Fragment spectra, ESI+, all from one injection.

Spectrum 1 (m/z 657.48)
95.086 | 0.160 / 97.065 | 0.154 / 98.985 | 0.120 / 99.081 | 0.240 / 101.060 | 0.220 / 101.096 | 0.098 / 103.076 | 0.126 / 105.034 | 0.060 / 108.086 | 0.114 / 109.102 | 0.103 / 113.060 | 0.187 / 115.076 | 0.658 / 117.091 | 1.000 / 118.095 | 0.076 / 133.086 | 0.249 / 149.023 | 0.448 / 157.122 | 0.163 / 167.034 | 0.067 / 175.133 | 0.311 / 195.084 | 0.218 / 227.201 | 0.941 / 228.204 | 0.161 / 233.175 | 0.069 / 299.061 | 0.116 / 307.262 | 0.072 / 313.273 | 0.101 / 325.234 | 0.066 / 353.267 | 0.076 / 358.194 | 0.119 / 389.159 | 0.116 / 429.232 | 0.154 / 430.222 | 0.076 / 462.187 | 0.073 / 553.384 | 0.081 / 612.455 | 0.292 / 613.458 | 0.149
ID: Low-mass fragments fit 117.091 C6H13O2+, 115.076 C6H11O2+, 113.060 C6H9O2+, 109.102 C8H13+, 103.076 C5H11O2+, 101.096 C6H13O+, 101.060 C5H9O2+, 99.081 C6H11O+, 97.065 C6H9O+, 95.086 C7H11+. Retention 34.0 min.

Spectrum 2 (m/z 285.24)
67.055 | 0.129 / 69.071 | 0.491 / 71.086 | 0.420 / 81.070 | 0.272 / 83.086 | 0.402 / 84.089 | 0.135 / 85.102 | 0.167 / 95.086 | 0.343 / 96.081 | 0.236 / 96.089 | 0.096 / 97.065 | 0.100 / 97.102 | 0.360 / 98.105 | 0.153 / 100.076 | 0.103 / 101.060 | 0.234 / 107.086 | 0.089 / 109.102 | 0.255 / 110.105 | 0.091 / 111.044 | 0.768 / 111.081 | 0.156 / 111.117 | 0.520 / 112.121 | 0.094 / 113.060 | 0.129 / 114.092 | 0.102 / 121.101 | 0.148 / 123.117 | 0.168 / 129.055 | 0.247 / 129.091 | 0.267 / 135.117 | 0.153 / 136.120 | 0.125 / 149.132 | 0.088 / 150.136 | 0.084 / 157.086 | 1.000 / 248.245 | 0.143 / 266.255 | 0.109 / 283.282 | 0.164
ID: Low-mass fragments fit 85.102 C6H13+, 83.086 C6H11+, 81.070 C6H9+, 71.086 C5H11+, 69.071 C5H9+, 67.055 C5H7+. Retention 34.0 min.

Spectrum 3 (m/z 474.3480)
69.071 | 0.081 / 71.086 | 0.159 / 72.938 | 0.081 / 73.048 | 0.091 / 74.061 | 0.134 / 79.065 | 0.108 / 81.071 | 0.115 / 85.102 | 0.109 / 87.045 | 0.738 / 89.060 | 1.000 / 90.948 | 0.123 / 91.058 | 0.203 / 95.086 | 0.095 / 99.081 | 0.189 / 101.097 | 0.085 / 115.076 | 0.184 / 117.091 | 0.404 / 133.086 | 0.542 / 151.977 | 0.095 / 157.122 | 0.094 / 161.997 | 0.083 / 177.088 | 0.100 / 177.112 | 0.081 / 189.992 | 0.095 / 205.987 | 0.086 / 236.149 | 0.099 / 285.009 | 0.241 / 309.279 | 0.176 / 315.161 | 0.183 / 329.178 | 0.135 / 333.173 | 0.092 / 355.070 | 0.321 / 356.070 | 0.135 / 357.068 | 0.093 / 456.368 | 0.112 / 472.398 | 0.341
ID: Low-mass fragments fit 117.091 C6H13O2+, 115.076 C6H11O2+, 101.097 C6H13O+, 99.081 C6H11O+, 95.086 C7H11+, 89.060 C4H9O2+, 87.045 C4H7O2+, 85.102 C6H13+, 81.071 C6H9+, 74.061 C3H8NO+, 71.086 C5H11+, 69.071 C5H9+. Retention 34.0 min.

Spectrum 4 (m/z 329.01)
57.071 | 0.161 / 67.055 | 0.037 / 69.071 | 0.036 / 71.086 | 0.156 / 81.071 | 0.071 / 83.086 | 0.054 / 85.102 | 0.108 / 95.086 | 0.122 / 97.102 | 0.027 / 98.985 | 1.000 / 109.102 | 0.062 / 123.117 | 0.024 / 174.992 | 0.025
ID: Low-mass fragments fit 109.102 C8H13+, 95.086 C7H11+, 85.102 C6H13+, 83.086 C6H11+, 81.071 C6H9+, 71.086 C5H11+. Retention 34.0 min.

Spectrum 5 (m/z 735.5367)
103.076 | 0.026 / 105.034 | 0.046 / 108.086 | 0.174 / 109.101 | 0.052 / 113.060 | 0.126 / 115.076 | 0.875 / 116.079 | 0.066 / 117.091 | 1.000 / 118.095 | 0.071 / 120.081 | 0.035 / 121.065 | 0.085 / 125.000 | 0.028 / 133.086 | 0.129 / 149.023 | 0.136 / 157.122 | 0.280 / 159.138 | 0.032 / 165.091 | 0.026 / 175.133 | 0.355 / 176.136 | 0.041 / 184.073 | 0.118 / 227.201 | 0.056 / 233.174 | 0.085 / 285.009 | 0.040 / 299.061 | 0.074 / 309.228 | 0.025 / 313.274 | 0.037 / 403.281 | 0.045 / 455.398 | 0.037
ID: Low-mass fragments fit 121.065 C8H9O+, 117.091 C6H13O2+, 115.076 C6H11O2+, 113.060 C6H9O2+, 109.101 C8H13+. Retention 34.0 min.

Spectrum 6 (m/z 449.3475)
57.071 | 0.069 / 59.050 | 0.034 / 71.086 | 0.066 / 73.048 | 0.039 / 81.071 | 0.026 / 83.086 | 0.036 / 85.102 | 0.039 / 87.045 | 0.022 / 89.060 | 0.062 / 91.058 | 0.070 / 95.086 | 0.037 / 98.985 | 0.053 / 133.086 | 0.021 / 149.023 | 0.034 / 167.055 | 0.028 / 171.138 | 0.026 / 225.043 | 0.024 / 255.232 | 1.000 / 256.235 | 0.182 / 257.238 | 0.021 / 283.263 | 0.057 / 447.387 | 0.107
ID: Low-mass fragments fit 89.060 C4H9O2+, 71.086 C5H11+. Retention 34.0 min.

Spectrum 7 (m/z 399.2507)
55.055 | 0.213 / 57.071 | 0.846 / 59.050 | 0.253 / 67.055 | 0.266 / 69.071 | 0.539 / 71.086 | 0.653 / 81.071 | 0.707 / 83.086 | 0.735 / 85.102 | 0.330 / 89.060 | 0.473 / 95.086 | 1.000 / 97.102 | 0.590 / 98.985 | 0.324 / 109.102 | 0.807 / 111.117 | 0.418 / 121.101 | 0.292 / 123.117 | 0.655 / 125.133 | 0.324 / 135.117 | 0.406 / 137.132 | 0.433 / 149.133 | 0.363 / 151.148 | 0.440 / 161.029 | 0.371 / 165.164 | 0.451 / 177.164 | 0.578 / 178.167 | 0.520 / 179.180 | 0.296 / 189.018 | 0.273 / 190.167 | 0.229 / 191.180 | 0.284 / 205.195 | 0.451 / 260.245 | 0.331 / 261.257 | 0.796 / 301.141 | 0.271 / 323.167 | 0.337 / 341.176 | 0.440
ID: Low-mass fragments fit 125.133 C9H17+, 123.117 C9H15+, 121.101 C9H13+, 111.117 C8H15+, 109.102 C8H13+, 97.102 C7H13+, 95.086 C7H11+, 89.060 C4H9O2+, 85.102 C6H13+, 83.086 C6H11+, 81.071 C6H9+, 71.086 C5H11+, 69.071 C5H9+, 67.055 C5H7+, 59.050 C3H7O+, 57.071 C4H9+. Retention 34.1 min.

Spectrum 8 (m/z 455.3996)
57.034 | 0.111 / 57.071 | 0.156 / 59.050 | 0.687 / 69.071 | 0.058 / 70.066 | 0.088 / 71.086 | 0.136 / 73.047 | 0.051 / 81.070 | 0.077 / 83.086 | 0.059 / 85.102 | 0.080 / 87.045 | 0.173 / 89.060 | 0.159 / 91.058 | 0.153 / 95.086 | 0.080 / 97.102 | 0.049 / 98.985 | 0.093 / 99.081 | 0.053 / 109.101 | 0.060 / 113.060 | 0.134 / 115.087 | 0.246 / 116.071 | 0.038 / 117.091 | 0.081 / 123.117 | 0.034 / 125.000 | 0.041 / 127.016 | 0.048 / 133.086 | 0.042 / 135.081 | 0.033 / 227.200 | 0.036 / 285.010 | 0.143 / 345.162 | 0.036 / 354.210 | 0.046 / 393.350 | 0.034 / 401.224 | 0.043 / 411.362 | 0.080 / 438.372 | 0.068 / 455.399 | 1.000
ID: Low-mass fragments fit 117.091 C6H13O2+, 116.071 C5H10NO2+, 115.087 C5H11N2O+, 113.060 C6H9O2+, 109.101 C8H13+, 99.081 C6H11O+, 97.102 C7H13+, 95.086 C7H11+, 89.060 C4H9O2+, 87.045 C4H7O2+, 85.102 C6H13+, 83.086 C6H11+, 81.070 C6H9+, 71.086 C5H11+, 70.066 C4H8N+, 69.071 C5H9+, 59.050 C3H7O+. Retention 34.1 min.

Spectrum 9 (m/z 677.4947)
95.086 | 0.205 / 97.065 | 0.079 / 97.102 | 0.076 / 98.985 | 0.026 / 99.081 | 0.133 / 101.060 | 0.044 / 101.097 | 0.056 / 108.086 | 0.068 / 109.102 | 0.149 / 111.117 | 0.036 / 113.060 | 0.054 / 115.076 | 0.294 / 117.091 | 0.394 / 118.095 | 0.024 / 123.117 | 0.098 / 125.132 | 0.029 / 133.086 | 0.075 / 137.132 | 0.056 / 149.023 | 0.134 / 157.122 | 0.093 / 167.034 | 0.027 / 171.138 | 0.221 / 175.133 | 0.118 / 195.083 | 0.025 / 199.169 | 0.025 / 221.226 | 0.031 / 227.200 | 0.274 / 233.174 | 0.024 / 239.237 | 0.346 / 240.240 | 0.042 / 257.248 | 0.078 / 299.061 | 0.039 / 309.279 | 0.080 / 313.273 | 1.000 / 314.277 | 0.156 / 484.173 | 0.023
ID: Low-mass fragments fit 123.117 C9H15+, 117.091 C6H13O2+, 115.076 C6H11O2+, 113.060 C6H9O2+, 109.102 C8H13+, 101.097 C6H13O+, 99.081 C6H11O+, 97.102 C7H13+, 97.065 C6H9O+, 95.086 C7H11+. Retention 34.1 min.

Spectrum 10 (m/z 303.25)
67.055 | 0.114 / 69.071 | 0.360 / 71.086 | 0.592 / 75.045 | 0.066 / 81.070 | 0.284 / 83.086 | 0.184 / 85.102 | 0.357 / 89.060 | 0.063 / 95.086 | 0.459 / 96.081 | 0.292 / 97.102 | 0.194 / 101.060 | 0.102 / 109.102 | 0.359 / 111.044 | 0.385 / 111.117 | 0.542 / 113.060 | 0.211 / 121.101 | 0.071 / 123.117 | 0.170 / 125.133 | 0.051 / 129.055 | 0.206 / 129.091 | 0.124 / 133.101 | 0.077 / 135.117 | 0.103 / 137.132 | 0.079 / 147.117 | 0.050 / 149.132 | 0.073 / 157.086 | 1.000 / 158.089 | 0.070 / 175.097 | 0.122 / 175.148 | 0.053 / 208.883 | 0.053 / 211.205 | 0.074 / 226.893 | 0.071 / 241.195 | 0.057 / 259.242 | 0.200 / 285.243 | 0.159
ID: Low-mass fragments fit 101.060 C5H9O2+, 97.102 C7H13+, 96.081 C6H10N+, 95.086 C7H11+, 89.060 C4H9O2+, 85.102 C6H13+, 83.086 C6H11+, 81.070 C6H9+, 75.045 C3H7O2+, 71.086 C5H11+, 69.071 C5H9+, 67.055 C5H7+. Retention 34.1 min.

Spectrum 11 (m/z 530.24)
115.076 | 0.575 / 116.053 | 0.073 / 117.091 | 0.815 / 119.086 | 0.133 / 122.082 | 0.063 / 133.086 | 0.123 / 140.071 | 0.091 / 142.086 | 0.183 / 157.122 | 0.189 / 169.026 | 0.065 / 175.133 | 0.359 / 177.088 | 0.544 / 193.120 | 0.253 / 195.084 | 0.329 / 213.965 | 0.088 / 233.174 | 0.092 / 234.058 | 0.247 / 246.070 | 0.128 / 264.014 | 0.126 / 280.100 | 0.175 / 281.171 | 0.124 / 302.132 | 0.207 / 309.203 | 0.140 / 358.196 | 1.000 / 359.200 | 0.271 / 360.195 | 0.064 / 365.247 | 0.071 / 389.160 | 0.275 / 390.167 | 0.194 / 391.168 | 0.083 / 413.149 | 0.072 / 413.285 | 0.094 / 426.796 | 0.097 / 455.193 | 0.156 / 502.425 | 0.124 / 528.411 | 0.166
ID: Low-mass fragments fit 122.082 C4H12NO3+, 119.086 C9H11+, 117.091 C6H13O2+, 115.076 C6H11O2+. Retention 34.1 min.

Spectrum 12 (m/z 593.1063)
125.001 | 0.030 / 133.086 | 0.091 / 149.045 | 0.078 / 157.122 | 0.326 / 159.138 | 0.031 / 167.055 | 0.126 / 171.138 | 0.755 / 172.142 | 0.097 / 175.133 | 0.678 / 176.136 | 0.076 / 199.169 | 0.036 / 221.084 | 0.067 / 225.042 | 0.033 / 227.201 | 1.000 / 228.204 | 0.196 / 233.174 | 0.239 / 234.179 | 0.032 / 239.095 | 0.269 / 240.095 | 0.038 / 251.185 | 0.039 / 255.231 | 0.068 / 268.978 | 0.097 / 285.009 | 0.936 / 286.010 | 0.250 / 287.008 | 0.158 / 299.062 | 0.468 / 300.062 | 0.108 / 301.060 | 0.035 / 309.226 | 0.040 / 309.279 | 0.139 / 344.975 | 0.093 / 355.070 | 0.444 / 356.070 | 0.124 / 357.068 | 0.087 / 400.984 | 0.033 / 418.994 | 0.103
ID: Reads as siloxane background ion. (p = 0.95). Retention 34.1 min.

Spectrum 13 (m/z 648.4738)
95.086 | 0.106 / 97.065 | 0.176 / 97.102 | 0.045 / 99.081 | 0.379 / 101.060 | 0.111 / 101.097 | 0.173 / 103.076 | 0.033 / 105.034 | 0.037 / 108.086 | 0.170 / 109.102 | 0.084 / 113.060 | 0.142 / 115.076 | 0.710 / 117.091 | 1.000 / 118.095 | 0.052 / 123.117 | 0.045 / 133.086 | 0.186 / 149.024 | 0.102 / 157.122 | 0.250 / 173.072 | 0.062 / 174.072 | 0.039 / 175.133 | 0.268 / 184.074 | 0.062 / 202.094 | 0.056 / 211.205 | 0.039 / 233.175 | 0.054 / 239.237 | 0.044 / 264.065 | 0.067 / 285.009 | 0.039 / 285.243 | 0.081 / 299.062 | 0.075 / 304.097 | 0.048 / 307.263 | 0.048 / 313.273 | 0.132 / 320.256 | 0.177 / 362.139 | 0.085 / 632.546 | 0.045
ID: Low-mass fragments fit 117.091 C6H13O2+, 115.076 C6H11O2+, 113.060 C6H9O2+, 109.102 C8H13+, 101.097 C6H13O+, 101.060 C5H9O2+, 99.081 C6H11O+, 97.065 C6H9O+, 95.086 C7H11+. Retention 34.1 min.

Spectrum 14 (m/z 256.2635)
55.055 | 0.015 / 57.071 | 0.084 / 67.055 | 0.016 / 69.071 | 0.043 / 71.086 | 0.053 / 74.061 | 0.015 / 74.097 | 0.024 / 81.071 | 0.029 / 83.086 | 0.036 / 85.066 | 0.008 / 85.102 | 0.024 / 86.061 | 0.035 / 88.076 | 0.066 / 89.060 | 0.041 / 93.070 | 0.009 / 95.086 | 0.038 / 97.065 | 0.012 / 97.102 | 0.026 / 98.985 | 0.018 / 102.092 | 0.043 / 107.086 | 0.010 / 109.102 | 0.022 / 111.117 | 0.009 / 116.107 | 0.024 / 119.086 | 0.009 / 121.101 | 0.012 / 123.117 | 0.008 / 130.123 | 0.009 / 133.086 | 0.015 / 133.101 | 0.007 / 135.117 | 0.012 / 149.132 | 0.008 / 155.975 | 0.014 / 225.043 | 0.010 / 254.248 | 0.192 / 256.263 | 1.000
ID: Low-mass fragments fit 116.107 C6H14NO+, 102.092 C5H12NO+, 97.102 C7H13+, 88.076 C4H10NO+, 86.061 C4H8NO+, 85.102 C6H13+, 83.086 C6H11+, 74.097 C4H12N+, 74.061 C3H8NO+, 71.086 C5H11+, 69.071 C5H9+. Retention 34.1 min.

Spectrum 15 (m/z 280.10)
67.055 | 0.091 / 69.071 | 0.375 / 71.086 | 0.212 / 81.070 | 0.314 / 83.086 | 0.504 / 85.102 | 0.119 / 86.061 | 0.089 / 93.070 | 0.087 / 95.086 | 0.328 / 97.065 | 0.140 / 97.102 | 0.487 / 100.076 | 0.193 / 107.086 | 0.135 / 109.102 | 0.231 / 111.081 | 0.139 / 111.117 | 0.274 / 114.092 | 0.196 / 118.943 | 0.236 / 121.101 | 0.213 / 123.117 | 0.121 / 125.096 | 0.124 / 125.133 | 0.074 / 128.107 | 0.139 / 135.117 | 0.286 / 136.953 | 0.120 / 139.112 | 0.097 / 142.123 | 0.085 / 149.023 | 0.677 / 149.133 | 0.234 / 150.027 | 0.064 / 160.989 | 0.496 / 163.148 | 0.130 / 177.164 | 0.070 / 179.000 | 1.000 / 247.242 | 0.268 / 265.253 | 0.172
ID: Low-mass fragments fit 128.107 C7H14NO+, 125.096 C8H13O+, 123.117 C9H15+, 121.101 C9H13+, 114.092 C6H12NO+, 111.117 C8H15+, 111.081 C7H11O+, 109.102 C8H13+, 107.086 C8H11+, 100.076 C5H10NO+, 97.102 C7H13+, 97.065 C6H9O+, 95.086 C7H11+, 93.070 C7H9+, 86.061 C4H8NO+, 85.102 C6H13+, 83.086 C6H11+, 81.070 C6H9+, 71.086 C5H11+, 69.071 C5H9+, 67.055 C5H7+. Retention 34.1 min.

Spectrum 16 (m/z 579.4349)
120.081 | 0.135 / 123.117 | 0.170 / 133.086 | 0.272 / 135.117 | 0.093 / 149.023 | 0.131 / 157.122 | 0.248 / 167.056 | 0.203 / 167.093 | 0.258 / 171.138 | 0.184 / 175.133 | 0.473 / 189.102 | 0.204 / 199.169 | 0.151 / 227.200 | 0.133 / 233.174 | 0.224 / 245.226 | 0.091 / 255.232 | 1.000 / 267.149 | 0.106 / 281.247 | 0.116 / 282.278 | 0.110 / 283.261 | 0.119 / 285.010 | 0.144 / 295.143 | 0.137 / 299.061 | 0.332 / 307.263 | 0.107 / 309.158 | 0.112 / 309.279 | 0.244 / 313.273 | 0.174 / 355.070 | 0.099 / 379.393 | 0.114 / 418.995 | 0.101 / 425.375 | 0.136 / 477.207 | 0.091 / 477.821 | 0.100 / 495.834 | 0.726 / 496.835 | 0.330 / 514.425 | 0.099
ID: Low-mass fragments fit 135.117 C10H15+, 123.117 C9H15+, 120.081 C8H10N+. Retention 34.1 min.

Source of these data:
Source: Theonella swinhoei
Instrument: Q Exactive
Strain: yellow chemotype
Material: whole sponge
Project: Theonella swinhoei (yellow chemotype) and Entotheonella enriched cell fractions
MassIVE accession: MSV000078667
